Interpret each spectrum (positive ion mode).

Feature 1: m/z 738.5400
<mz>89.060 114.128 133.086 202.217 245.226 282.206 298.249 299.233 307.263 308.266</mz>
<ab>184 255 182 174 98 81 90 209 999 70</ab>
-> Tentative composition C38H76NO12+. This scan alone may not settle the call. RT 58.4 min.

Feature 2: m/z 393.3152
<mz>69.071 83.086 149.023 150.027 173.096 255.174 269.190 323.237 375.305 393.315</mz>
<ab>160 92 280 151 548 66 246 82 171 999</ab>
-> Tentative composition C28H41O+. RT 58.1 min.
Peak assignments: m/z 393.315 C28H41O+ (precursor); m/z 375.305 C28H39+; m/z 323.237 C23H31O+; m/z 269.190 C19H25O+; m/z 255.174 C18H23O+; m/z 173.096 C12H13O+; m/z 83.086 C6H11+; m/z 69.071 C5H9+

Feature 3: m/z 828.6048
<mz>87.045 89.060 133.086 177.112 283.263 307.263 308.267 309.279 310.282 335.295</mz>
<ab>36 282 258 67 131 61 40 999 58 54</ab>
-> Tentatively CCCCCCCCC=CCCCCCCCC(=O)OCCOCCOCCOCCOCCOCCOCCOCCOCCOCCOCCOCCO or a related isomer (C42H82O14, [M+NH4]+). RT 58.2 min.
Structure candidates for C42H82O14 [M+NH4]+, most likely first: CCCCCCCCC=CCCCCCCCC(=O)OCCOCCOCCOCCOCCOCCOCCOCCOCCOCCOCCOCCO: 66%; something else: 34%
Peak assignments: m/z 335.295 C22H39O2+; m/z 309.279 C20H37O2+; m/z 307.263 C20H35O2+; m/z 283.263 C18H35O2+; m/z 177.112 C8H17O4+; m/z 133.086 C6H13O3+; m/z 89.060 C4H9O2+

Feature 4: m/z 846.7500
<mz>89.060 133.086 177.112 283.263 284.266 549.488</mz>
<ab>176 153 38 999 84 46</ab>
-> Fragments with one fitting formula: 133.086 C6H13O3+, 89.060 C4H9O2+. Commonly read as 133.086 (polyethylene glycol unit), 89.060 (polyethylene glycol unit), though other structures fit. No formula scored well. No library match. RT 58.1 min.

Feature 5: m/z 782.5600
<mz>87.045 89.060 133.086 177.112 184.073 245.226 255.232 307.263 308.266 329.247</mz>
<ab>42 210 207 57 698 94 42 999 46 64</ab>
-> Fragments with one fitting formula: 133.086 C6H13O3+, 89.060 C4H9O2+. Commonly read as 133.086 (polyethylene glycol unit), 89.060 (polyethylene glycol unit), though other structures fit. No formula scored well. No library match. RT 58.1 min.

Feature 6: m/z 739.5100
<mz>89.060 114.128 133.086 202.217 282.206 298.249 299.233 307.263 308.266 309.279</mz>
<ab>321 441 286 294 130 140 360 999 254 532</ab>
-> Fragments with one fitting formula: 133.086 C6H13O3+, 114.128 C7H16N+, 89.060 C4H9O2+. Commonly read as 133.086 (polyethylene glycol unit), 89.060 (polyethylene glycol unit), though other structures fit. No formula scored well. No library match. RT 58.3 min.

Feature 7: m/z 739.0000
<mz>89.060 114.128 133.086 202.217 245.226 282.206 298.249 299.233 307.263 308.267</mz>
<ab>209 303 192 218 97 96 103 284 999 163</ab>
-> Fragments with one fitting formula: 133.086 C6H13O3+, 114.128 C7H16N+, 89.060 C4H9O2+. Commonly read as 133.086 (polyethylene glycol unit), 89.060 (polyethylene glycol unit), though other structures fit. No formula scored well. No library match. RT 58.4 min.

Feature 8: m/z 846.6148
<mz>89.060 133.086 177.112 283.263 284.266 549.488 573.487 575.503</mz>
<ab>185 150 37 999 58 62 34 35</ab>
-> Tentative composition C42H88NO15+. RT 58.2 min.

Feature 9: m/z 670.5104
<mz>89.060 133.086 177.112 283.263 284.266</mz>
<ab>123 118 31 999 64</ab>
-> Ion formula C34H72NO11+; adduct and structure open. RT 58.2 min.

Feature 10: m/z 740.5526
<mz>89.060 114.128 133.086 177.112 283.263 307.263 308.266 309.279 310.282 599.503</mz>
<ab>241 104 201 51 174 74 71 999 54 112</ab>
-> Ion C38H78NO12+, likely [M+NH4]+ of C38H74O12; structure open. RT 58.4 min.

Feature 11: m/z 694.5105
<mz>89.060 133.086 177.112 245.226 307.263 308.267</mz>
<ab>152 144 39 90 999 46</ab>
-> Ion C36H72NO11+, likely [M+NH4]+ of C36H68O11; structure open. RT 58.2 min.

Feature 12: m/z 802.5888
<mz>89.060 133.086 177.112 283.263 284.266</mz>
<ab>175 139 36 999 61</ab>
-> Likely CCCCCCCCCCCCCCCC(=O)OCCOCCOCCOCCOCCOCCOCCOCCOCCOCCOCCOCCO or a close isomer (C40H80O14, [M+NH4]+). Class: Fatty Acyls. RT 58.3 min.
Structure candidates for C40H80O14 [M+NH4]+, most likely first: CCCCCCCCCCCCCCCC(=O)OCCOCCOCCOCCOCCOCCOCCOCCOCCOCCOCCOCCO: 72%; something else: 28%
Peak assignments: m/z 283.263 C18H35O2+; m/z 133.086 C6H13O3+; m/z 89.060 C4H9O2+

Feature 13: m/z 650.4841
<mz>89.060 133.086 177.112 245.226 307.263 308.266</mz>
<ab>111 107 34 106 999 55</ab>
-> Ion C34H68NO10+, likely [M+NH4]+ of C34H64O10; structure open. RT 58.3 min.

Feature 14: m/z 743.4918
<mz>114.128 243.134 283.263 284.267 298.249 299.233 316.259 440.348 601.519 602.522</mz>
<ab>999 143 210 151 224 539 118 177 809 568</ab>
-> Tentative composition C36H67N6O10+. RT 58.3 min.
Peak assignments: m/z 440.348 C22H44N6O3+•; m/z 283.263 C18H35O2+; m/z 243.134 C11H19N2O4+; m/z 114.128 C7H16N+

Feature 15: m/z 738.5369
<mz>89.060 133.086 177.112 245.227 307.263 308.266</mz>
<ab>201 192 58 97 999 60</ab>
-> Likely CCCCCC=CCC=CCCCCCCCC(=O)OCCOCCOCCOCCOCCOCCOCCOCCOCCOCCO or a close isomer (C38H72O12, [M+NH4]+). RT 58.1 min.
Structure candidates for C38H72O12 [M+NH4]+, most likely first: CCCCCC=CCC=CCCCCCCCC(=O)OCCOCCOCCOCCOCCOCCOCCOCCOCCOCCO: 71%; something else: 29%
Peak assignments: m/z 307.263 C20H35O2+; m/z 245.227 C18H29+; m/z 177.112 C8H17O4+; m/z 133.086 C6H13O3+; m/z 89.060 C4H9O2+

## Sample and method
Organism: Aspergillus nidulans
Mass spectrometer: Q Exactive
Preparation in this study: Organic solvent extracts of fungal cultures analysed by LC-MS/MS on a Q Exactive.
Run details: genotype: rpdA knockdown; extract: organic solvent extract; strain: FGSC A4
Project: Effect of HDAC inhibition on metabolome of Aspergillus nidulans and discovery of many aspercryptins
